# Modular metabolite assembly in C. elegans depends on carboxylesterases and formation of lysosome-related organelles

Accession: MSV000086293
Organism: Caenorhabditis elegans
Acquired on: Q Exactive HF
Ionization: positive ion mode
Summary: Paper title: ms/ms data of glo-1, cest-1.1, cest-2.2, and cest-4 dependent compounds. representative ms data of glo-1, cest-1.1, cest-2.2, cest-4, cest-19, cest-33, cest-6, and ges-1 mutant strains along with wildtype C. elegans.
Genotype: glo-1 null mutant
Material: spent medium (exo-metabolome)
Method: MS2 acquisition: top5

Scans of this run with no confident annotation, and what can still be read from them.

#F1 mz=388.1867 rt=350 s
70.0658:270[C4H8N+] 84.0813:152[C5H10N+] 86.0972:47[C5H12N+] 100.0762:41[C5H10NO+] 128.0708:480[C6H10NO2+] 129.1027:43[C6H13N2O+] 130.0866:35 136.0759:63[C8H10NO+] 148.0759:542[C9H10NO+] 214.1079:26 217.1339:999[C13H17N2O+] 245.1285:310[C14H17N2O2+] 273.1239:108[C15H17N2O3+] 291.1333:150
-> Ion formula probably C20H26N3O5+. Estimated probability 0.79.

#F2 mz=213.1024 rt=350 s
69.0706:12[C5H9+] 70.0658:274[C4H8N+] 72.0814:44 84.0815:26 86.0971:82 98.0968:12 114.0920:10 116.0711:60 153.0661:16 167.1548:11 168.0808:10 184.0761:30[C12H10NO+] 185.1078:10 213.1028:999[precursor]
-> Ion formula probably C13H13N2O+. Estimated probability 0.82.

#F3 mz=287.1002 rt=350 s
70.0659:184[C4H8N+] 72.0814:240[C4H10N+] 84.0814:999[C5H10N+] 86.0971:591[C5H12N+] 105.0704:913[C8H9+] 114.0917:208[C6H12NO+] 123.0532:165[C4H8N2NaO+] 152.0325:155[C5H7NNaO3+] 167.1178:197[C9H15N2O+] 174.0886:161 174.1030:164 213.1245:264 242.1005:181 287.1000:550[precursor]
-> Ion formula probably C13H16N2NaO4+. Estimated probability 0.68.
Candidates for C13H16N2O4 [M+Na]+, with the chance of each: Phenylacetylglutamine, NC(=O)CCC(NC(=O)Cc1ccccc1)C(=O)O 0.22; none of these 0.78

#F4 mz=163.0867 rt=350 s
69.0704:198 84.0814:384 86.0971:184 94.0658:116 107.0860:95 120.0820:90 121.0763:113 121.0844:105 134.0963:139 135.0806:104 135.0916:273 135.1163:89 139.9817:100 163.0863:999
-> Likely formula C9H10N2O ([M+H]+, ion C9H11N2O+).

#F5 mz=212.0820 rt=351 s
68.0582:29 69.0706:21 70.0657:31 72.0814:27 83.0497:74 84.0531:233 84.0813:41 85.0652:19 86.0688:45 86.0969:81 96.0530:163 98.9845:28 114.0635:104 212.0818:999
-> Small ions: 72.0814 C4H10N+, 70.0657 C4H8N+, 69.0706 C5H9+.

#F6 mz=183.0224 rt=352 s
54.0347:65[C3H4N+] 55.0186:19 56.0501:13 72.0816:13 82.0293:275[C4H4NO+] 84.0814:11 86.0970:22 100.0398:614 127.1231:20 155.0275:999[C6H7N2OS+] 155.1180:36 172.0064:267 173.0380:67 183.0225:573[precursor]
-> Ion formula probably C7H7N2O2S+. Possibly formed in the source. Estimated probability 0.90.

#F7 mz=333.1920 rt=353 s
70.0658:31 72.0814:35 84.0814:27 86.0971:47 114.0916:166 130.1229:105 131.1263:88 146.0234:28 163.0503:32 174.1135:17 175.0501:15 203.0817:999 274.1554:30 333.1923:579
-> Tentative formulas, best first: C17H25N4O3+ 0.69. The first would be C17H24N4O3 as [M+H]+. Assuming C17H25N4O3+: fragment formulas: 203.0817 C11H11N2O2+, 130.1229 C7H16NO+, 114.0916 C6H12NO+, 86.0971 C5H12N+.

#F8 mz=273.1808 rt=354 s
57.0707:47[C4H9+] 70.0658:123[C4H8N+] 85.0654:33 86.0970:77[C5H12N+] 112.0761:999[C6H10NO+] 126.0916:31 129.1024:130[C6H13N2O+] 130.0864:82[C6H12NO2+] 154.0864:77[C8H12NO2+] 172.0969:626[C8H14NO3+] 189.1235:892[C8H17N2O3+] 199.1446:48[C10H19N2O2+] 214.1438:30 255.1701:35
-> Likely formula C13H24N2O4 ([M+H]+, ion C13H25N2O4+). Estimated probability 0.72.

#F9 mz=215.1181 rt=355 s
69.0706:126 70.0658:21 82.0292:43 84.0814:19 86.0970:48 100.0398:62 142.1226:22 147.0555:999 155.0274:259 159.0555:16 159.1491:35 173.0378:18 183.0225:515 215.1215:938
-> Losses from the precursor: C5H8 to 147.0555. Small ions: 147.0555 C8H7N2O+, 69.0706 C5H9+.

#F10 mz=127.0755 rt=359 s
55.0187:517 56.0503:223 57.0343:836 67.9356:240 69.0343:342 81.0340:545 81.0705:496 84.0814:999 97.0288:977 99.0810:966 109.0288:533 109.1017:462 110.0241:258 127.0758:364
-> Losses from the precursor: CO to 99.0810, CH2O2 to 81.0705, C2H6O to 81.0340. Small ions: 99.0810 C6H11O+, 97.0288 C5H5O2+, 81.0705 C6H9+, 81.0340 C5H5O+, 69.0343 C4H5O+.

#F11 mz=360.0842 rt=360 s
69.0342:170[C4H5O+] 85.0290:499[C4H5O2+] 97.0289:304[C5H5O2+] 98.9846:601[H4O4P+] 99.0445:107[C5H7O2+] 109.0288:95[C6H5O2+] 118.0654:999[C8H8N+] 127.0391:96[C6H7O3+] 130.0653:238[C9H8N+] 146.0601:306[C9H8NO+] 158.0602:172[C10H8NO+] 172.0754:129[C11H10NO+] 184.0757:170[C12H10NO+] 244.0968:322
-> Tentatively iglu#2, O=P(O)(O)OC1C(O)C(CO)OC(n2ccc3ccccc32)C1O or a related isomer (C14H18NO8P, [M+H]+). Estimated probability 0.52.
Candidates for C14H18NO8P [M+H]+, with the chance of each: iglu#2, O=P(O)(O)OC1C(O)C(CO)OC(n2ccc3ccccc32)C1O 0.29; O=P(O)(O)OCC1OC(n2ccc3ccccc32)C(O)C(O)C1O (in silico) 0.03; none of these 0.68

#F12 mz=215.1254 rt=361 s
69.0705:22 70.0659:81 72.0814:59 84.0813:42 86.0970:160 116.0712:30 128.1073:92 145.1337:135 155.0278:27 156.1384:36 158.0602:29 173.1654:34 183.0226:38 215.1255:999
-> Small ions: 145.1337 C7H17N2O+, 86.0970 C5H12N+, 84.0813 C5H10N+, 72.0814 C4H10N+.

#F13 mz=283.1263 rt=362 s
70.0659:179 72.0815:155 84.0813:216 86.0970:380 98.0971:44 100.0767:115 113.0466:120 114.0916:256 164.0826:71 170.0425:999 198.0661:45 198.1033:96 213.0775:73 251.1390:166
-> Small ions: 114.0916 C6H12NO+, 86.0970 C5H12N+, 84.0813 C5H10N+, 72.0815 C4H10N+, 70.0659 C4H8N+.

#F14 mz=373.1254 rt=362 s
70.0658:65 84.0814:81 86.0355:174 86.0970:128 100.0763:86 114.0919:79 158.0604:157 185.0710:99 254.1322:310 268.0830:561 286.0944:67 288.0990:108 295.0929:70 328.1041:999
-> Losses from the precursor: CH3NO to 328.1041. Small ions: 158.0604 C10H8NO+, 114.0919 C6H12NO+, 100.0763 C5H10NO+, 86.0970 C5H12N+, 84.0814 C5H10N+, 70.0658 C4H8N+.

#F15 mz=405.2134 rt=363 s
69.0706:38 86.0970:999[C5H12N+] 130.0652:132[C9H8N+] 132.0448:44[C8H6NO+] 157.0759:85[C10H9N2+] 158.0603:38 159.0916:88[C10H11N2+] 175.0866:329[C10H11N2O+] 185.0711:59[C11H9N2O+] 274.1187:701 281.1290:46[C17H17N2O2+] 288.1707:59 292.1299:78[C14H18N3O4+] 299.1387:123
-> Ion formula probably C20H29N4O5+. Estimated probability 0.57.
